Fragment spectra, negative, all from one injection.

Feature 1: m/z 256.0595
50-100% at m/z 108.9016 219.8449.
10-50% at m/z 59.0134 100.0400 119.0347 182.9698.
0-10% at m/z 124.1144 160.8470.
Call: Reads as inorganic or metal-containing ion. Eluted at 4.2 min. CE 35.

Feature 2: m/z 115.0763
50-100% at m/z 71.0133 [C3H3O2- (loss of C3H8)] 115.0760 [precursor].
10-50% at m/z 81.9296 91.9510 98.8808.
Call: Ion formula probably C6H11O2-. This scan alone may not settle the call. Eluted at 4.2 min. CE 35.
Ranked candidates for C6H12O2 [M-H]-: 4-Methylvaleric acid, CC(C)CCC(=O)O 21% | 2,2-dimethylbutyric acid, CCC(C)(C)C(=O)O 8% | 2-Methylvaleric Acid, CCCC(C)C(=O)O 8% | hex-1-ene-2,3-diol, C=C(O)C(O)CCC 4% | not listed 59%

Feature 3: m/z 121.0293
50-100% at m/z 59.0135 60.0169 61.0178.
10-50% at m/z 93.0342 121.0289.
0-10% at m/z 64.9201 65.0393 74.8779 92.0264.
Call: Ion C7H5O2-, likely [M-H]- of C7H6O2; structure open. Eluted at 4.2 min. CE 35.

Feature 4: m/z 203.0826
50-100% at m/z 74.0242 [C2H4NO2-] 116.0503 [C8H6N- (loss of C3H5NO2)] 143.1072.
10-50% at m/z 56.9671 59.0133 [C2H3O2-] 131.8260 133.8774 142.0656 [C10H8N- (loss of CH3NO2)] 149.1232 165.8855 203.0823 [precursor].
Call: [M-H]- of C11H12N2O2; best candidate, uncertain: Tryptophan, NC(Cc1c[nH]c2ccccc12)C(=O)O. Eluted at 4.2 min. CE 35.
Ranked candidates for C11H12N2O2 [M-H]-: Tryptophan, NC(Cc1c[nH]c2ccccc12)C(=O)O 54% | not listed 46%

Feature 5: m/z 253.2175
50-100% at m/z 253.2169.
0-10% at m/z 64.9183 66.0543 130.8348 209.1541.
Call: Ion formula probably C16H29O2-. Eluted at 4.2 min. CE 35.

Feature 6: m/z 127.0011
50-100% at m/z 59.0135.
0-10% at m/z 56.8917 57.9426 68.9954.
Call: Ion formula probably C3H2F3O2-. This scan alone may not settle the call. Much of the strong signal is not assigned to this ion. Eluted at 4.2 min. CE 35.

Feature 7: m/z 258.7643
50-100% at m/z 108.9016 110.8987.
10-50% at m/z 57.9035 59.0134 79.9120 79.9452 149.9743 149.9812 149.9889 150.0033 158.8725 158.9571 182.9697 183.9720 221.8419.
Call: Reads as inorganic or metal-containing ion. The spectrum may be mixed. Eluted at 4.2 min. CE 35.

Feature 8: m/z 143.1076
50-100% at m/z 59.0135 [C2H3O2- (loss of C6H12)].
10-50% at m/z 143.1073 [precursor].
Call: Ion C8H15O2-, likely [M-H]- of C8H16O2; structure open. Eluted at 4.2 min. CE 35.
Ranked candidates for C8H16O2 [M-H]-: Hexyl acetate, CCCCCCOC(C)=O 25% | not listed 75%

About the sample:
Organism: Vibrio cholerae
Acquired on: Thermo Fusion Orbitrap
This injection: material: bacterial cells; strain: N16961 background; method: hilic neg; genotype: wild type; sample source: Bacterial origin
Dataset: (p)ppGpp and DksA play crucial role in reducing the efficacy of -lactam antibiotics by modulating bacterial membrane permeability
